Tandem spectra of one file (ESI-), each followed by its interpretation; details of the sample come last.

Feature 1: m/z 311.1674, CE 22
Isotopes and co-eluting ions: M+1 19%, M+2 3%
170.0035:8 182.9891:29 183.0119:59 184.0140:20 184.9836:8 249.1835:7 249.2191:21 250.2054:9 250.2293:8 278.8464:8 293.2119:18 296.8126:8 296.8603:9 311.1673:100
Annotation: Tentative composition C17H27O3S-. This spectrum alone may not be enough to confirm it. It comes off at 791 s.

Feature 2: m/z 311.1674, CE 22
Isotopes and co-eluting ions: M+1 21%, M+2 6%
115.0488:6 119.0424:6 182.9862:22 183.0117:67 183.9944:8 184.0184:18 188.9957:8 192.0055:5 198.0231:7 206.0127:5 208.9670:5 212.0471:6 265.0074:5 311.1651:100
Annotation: Ion C17H27O3S-, likely [M-H]- of C17H28O3S; structure open. A better scan would help confirm this. It comes off at 745 s.
Peak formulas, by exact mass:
311.1651 = C17H27O3S- precursor
184.0184 = C8H8O3S-•
183.0117 = C8H7O3S-
Chance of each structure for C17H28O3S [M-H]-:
4-undecylbenzenesulfonic acid, CCCCCCCCCCCc1ccc(S(=O)(=O)O)cc1, p=15%
not listed, p=85%

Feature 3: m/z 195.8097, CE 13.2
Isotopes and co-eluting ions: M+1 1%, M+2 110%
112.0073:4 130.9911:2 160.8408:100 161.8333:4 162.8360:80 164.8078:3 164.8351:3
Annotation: Likely inorganic or metal-containing ion. It comes off at 537 s.

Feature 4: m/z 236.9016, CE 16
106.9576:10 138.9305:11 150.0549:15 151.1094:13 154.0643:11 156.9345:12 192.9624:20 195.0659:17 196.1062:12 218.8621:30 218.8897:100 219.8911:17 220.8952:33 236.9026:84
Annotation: Precursor loses H2O to 218.8897, HPO3 to 156.9345. It comes off at 794 s.

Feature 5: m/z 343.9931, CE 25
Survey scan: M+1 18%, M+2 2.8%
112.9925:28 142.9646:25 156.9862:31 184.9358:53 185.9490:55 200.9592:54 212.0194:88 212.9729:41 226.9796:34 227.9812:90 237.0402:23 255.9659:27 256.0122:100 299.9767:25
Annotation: Candidate ion formulas, none certain: C7H11N3O9PS- 0.12. It comes off at 797 s.

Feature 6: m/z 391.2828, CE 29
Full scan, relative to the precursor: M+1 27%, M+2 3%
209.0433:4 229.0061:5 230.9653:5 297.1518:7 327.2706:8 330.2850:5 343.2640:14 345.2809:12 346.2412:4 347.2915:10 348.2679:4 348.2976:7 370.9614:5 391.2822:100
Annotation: Ion C24H39O4-, likely [M-H]- of C24H40O4; structure open. It comes off at 678 s.

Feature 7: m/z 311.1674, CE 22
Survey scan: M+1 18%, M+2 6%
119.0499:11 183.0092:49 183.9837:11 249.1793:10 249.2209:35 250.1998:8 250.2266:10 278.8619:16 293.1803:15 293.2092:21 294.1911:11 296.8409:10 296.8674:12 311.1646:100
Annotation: Tentative composition C17H27O3S-. A better scan would help confirm this. Much of the strong signal is not assigned to this ion. It comes off at 782 s.

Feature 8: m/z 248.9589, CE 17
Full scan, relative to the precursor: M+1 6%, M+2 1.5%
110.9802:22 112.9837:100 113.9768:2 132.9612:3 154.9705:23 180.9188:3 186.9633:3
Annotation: Likely inorganic or metal-containing ion. It comes off at 542 s.

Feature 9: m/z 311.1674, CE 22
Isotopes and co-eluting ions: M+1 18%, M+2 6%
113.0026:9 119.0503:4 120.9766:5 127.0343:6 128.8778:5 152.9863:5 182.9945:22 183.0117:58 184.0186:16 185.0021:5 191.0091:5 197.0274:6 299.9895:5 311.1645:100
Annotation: Ion C17H27O3S-, likely [M-H]- of C17H28O3S; structure open. It comes off at 734 s.

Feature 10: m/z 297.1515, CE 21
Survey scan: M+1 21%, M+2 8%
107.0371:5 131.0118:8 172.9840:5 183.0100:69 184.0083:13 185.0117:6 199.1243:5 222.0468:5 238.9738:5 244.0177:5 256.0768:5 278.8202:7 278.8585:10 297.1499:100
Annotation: Ion C16H25O3S-, likely [M-H]- of C16H26O3S; structure open. A better scan would help confirm this. It comes off at 790 s.
Peak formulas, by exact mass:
297.1499 = C16H25O3S- precursor
183.0100 = C8H7O3S-
Chance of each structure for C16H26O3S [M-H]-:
4-decylbenzenesulfonic acid, CCCCCCCCCCc1ccc(S(=O)(=O)O)cc1, p=16%
not listed, p=84%

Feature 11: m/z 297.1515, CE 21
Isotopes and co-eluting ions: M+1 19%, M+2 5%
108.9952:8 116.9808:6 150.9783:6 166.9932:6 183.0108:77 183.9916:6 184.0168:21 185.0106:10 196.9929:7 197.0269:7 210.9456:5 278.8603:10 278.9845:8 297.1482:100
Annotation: Candidate ion formulas, none certain: C16H25O3S- 0.12. It comes off at 780 s.

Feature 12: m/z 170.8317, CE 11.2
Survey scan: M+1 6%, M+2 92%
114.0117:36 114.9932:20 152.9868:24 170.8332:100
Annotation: Likely inorganic or metal-containing ion. A better scan would help confirm this. It comes off at 550 s.

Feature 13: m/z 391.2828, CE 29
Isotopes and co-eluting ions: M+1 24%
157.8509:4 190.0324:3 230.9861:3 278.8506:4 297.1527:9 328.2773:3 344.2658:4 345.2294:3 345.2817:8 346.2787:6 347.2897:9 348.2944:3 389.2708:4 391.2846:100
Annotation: Composition C24H39O4-; not identified further. A better scan would help confirm this. It comes off at 665 s.

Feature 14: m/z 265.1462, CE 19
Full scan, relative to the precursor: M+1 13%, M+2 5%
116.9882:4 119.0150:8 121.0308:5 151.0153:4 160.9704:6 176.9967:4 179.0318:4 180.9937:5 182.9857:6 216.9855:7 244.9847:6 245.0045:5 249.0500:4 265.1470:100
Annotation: Tentative composition C12H25O4S-. It comes off at 752 s.

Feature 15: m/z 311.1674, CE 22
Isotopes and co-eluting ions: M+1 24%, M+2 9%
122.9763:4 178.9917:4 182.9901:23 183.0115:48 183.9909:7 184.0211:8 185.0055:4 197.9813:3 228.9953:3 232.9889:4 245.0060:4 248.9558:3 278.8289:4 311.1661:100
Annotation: Ion C17H27O3S-, likely [M-H]- of C17H28O3S; structure open. Likely class: Benzene and substituted derivatives. It comes off at 757 s.
Peak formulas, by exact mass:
311.1661 = C17H27O3S- precursor
183.0115 = C8H7O3S-
Chance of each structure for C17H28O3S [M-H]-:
4-undecylbenzenesulfonic acid, CCCCCCCCCCCc1ccc(S(=O)(=O)O)cc1, p=37%
4-undecan-3-ylbenzenesulfonic acid, CCCCCCCCC(CC)c1ccc(S(=O)(=O)O)cc1, p=3%
not listed, p=60%

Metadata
Source: Homo sapiens
Acquired on: Agilent 6550 QTOF
Method: HILIC negative mode
Material: follicular fluid
Sample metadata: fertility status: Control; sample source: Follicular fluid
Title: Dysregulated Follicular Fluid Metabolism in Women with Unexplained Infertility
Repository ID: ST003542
